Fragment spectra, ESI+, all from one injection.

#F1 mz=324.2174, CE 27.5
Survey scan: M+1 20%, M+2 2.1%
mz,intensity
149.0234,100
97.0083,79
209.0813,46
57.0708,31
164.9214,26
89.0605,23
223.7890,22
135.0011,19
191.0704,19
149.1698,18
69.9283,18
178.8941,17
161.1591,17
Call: Ion formula C18H30NO4+; adduct and structure open. A better scan would help confirm this. Much of the strong signal is not assigned to this ion. Eluted at 12 s.

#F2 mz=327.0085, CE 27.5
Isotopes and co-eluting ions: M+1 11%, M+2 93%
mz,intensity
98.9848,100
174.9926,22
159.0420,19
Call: Best ion formula, uncertain: C9H19Cl3O4P+. Eluted at 13 s.

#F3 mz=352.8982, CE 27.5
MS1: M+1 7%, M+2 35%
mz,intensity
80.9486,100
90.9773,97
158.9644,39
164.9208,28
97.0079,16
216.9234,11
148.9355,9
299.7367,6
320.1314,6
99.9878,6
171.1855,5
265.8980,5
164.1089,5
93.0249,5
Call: Reads as inorganic or metal-containing ion. Eluted at 16 s.

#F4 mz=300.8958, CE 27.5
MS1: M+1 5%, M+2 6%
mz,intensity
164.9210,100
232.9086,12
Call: Reads as inorganic or metal-containing ion. Eluted at 12 s.

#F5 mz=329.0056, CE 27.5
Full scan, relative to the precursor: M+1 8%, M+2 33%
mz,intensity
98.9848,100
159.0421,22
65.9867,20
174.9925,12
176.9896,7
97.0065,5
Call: Best ion formula, uncertain: C9H19Cl3O4P+. What was isolated is the M+2 isotope of that ion. Eluted at 14 s.

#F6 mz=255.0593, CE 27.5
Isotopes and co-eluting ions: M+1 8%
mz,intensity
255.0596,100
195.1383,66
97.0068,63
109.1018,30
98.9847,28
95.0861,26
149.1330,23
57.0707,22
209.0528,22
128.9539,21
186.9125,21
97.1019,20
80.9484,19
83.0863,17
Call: Precursor loses CH2O2 to 209.0528. Eluted at 16 s.

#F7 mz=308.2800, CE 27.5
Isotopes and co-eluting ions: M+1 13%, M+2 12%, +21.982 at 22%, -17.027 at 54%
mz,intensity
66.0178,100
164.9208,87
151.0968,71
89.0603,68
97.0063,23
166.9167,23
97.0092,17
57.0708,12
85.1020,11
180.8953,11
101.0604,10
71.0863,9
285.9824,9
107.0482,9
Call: Best ion formula, uncertain: C16H38NO4+. A better scan would help confirm this. Eluted at 11 s.

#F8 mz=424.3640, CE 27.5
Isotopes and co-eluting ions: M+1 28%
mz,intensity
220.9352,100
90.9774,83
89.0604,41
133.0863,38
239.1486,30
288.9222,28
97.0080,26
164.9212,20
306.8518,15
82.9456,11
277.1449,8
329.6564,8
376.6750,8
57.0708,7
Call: Best ion formula, uncertain: C22H50NO6+. Much of the strong signal is not assigned to this ion. Eluted at 11 s.

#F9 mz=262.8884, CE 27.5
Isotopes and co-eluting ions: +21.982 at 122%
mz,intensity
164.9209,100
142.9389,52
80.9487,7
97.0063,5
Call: Reads as inorganic or metal-containing ion. Eluted at 16 s.

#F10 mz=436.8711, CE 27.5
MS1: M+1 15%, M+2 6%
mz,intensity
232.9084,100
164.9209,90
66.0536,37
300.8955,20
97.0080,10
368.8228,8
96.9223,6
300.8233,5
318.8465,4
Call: Reads as inorganic or metal-containing ion. Eluted at 16 s.

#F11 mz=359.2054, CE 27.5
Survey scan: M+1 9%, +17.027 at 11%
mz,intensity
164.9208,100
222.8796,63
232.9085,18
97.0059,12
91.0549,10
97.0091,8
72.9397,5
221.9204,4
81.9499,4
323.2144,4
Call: Best ion formula, uncertain: C21H28NO4+. What was isolated is the M+1 isotope of that ion. Eluted at 15 s.

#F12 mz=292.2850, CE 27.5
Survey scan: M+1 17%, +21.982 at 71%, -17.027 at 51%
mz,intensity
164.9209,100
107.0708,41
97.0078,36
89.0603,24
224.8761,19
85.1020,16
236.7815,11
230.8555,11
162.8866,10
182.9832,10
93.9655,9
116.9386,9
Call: Ion formula C16H38NO3+; adduct and structure open. A better scan would help confirm this. Much of the strong signal is not assigned to this ion. Eluted at 14 s.

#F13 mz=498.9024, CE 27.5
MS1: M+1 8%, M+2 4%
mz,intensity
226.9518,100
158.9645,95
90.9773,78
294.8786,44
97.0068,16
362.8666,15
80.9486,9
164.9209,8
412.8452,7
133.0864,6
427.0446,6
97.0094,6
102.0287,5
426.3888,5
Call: Reads as inorganic or metal-containing ion. Eluted at 15 s.

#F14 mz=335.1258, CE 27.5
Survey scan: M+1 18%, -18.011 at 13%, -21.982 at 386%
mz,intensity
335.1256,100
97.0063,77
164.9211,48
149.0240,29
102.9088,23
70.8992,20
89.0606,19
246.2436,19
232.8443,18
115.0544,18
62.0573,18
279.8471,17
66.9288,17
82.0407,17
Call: Ion formula C19H20NaO4+; adduct and structure open. This ion alone may not settle the call. Eluted at 10 s.

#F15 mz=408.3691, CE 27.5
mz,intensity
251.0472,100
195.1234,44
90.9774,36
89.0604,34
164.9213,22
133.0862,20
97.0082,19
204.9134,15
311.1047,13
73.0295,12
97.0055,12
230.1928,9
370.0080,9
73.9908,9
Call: Best ion formula, uncertain: C22H50NO5+. Much of the strong signal is not assigned to this ion. The spectrum may be mixed. Eluted at 11 s.

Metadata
Organism: Homo sapiens
MS platform: Thermo Q Exactive Orbitrap
Treatment: adipogenic differentiation cocktail
Time: day 19
Material: Adipocyte spheroids
Strain: TERT-hWA
Method: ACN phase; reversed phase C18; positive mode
Extract: ACN phase
Study: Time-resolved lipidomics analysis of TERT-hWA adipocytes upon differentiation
